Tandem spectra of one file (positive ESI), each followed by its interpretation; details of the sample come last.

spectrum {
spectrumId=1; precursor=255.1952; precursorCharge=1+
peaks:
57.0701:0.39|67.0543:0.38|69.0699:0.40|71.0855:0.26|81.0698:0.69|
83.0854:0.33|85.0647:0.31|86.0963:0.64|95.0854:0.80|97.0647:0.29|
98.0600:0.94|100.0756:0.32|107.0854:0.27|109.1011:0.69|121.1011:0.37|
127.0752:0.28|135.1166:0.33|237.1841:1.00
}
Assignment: Losses from the precursor: H2O to 237.1841. Low-mass fragments fit 135.1166 C10H15+, 127.0752 C7H11O2+, 121.1011 C9H13+, 109.1011 C8H13+, 107.0854 C8H11+, 97.0647 C6H9O+, 95.0854 C7H11+, 85.0647 C5H9O+, 83.0854 C6H11+, 81.0698 C6H9+, 71.0855 C5H11+, 69.0699 C5H9+, 67.0543 C5H7+, 57.0701 C4H9+. RT = 5.9 min

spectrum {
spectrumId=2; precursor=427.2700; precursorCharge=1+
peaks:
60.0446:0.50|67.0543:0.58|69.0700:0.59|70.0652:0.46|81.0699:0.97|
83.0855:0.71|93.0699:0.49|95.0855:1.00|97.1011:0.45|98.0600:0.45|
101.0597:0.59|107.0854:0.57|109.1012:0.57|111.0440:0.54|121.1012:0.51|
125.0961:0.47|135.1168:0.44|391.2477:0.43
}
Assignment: Low-mass fragments fit 135.1168 C10H15+, 125.0961 C8H13O+, 121.1012 C9H13+, 111.0440 C6H7O2+, 109.1012 C8H13+, 107.0854 C8H11+, 101.0597 C5H9O2+, 98.0600 C5H8NO+, 97.1011 C7H13+, 95.0855 C7H11+, 93.0699 C7H9+, 83.0855 C6H11+, 81.0699 C6H9+, 70.0652 C4H8N+, 69.0700 C5H9+, 67.0543 C5H7+, 60.0446 C2H6NO+. Tentative formulas, best first: C24H35N4O3+ (score 0.49, explains 91%). RT = 5.9 min

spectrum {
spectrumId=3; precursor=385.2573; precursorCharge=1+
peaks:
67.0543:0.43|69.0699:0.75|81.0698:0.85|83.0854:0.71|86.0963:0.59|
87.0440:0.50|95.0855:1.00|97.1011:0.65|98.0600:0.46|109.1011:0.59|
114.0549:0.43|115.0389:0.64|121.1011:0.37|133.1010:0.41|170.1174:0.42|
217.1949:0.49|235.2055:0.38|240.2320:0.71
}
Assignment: Low-mass fragments fit 170.1174 C9H16NO2+, 133.1010 C10H13+, 121.1011 C9H13+, 115.0389 C5H7O3+, 114.0549 C5H8NO2+, 109.1011 C8H13+, 98.0600 C5H8NO+, 97.1011 C7H13+, 95.0855 C7H11+, 87.0440 C4H7O2+, 86.0963 C5H12N+, 83.0854 C6H11+, 81.0698 C6H9+, 69.0699 C5H9+, 67.0543 C5H7+. RT = 5.9 min

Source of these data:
Source given for the study: built environment
Acquired on: Q Exactive
Preparation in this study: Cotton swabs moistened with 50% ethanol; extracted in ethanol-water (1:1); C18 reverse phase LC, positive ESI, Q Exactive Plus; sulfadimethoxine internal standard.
Setting: research building
Extract: 50% ethanol
Surface location: door_handle_lab
Method: C18 positive ESI Q Exactive Plus
Material: metal surface swab
Study: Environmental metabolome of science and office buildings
